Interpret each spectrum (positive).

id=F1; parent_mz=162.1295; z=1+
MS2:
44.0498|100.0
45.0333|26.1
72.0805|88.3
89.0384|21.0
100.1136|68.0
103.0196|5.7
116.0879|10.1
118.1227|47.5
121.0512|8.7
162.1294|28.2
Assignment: Neutral losses: C2H6O to 116.0879. Small ions: 89.0384 C7H5+, 72.0805 C4H10N+, 44.0498 C2H6N+. No formula scored well. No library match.

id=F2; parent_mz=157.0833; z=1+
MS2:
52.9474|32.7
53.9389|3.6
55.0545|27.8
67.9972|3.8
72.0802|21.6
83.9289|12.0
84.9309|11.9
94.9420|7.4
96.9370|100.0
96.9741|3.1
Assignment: Likely inorganic or metal-containing ion.

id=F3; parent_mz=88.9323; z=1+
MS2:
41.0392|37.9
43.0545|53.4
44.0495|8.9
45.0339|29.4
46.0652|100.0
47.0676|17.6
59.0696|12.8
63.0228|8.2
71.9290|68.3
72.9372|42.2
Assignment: Likely iron adduct ion: FeHO2+.

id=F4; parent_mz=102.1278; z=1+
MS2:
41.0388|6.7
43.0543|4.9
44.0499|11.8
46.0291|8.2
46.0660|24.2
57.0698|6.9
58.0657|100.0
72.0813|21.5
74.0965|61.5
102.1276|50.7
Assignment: Likely Triethylamine, CCN(CC)CC (C6H15N, [M+H]+). Class: Organonitrogen compounds.
Structure candidates for C6H15N [M+H]+, most likely first: Triethylamine, CCN(CC)CC: 0.80; none of these: 0.20
Peak formulas, by exact mass: 102.1276 = precursor; 74.0965 = C4H12N+ (loss of C2H4); 72.0813 = C4H10N+ (loss of C2H6); 58.0657 = C3H8N+ (loss of C3H8); 57.0698 = C4H9+ (loss of C2H7N); 46.0660 = C2H8N+ (loss of C4H8); 44.0499 = C2H6N+ (loss of C4H10); 43.0543 = C3H7+ (loss of C3H9N); 41.0388 = C3H5+ (loss of C3H11N)

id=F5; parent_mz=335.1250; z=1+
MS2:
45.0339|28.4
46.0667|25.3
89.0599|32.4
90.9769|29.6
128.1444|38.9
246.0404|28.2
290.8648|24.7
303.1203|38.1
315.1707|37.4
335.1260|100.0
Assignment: Small ions: 89.0599 C4H9O2+, 45.0339 C2H5O+. Often a marker: 89.0599 (polyethylene glycol unit); isomers are possible. No formula scored well. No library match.

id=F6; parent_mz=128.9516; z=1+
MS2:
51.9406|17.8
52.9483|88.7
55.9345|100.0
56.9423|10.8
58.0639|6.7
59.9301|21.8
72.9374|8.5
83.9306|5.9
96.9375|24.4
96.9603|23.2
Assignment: Likely inorganic or metal-containing ion.

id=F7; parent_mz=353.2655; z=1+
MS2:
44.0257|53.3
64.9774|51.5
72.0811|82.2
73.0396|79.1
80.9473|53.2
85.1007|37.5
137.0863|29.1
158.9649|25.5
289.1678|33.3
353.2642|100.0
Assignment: Small ions: 85.1007 C6H13+, 73.0396 C2H5N2O+, 72.0811 C4H10N+. No formula scored well. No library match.

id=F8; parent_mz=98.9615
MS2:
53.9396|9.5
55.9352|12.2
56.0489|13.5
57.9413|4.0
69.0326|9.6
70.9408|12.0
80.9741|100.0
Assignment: Likely inorganic or metal-containing ion.

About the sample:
Organism: Homo sapiens
MS platform: 6545 Q-TOF LC/MS
Dataset: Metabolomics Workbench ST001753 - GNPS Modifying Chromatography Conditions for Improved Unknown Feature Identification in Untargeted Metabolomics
Keywords: GNPS
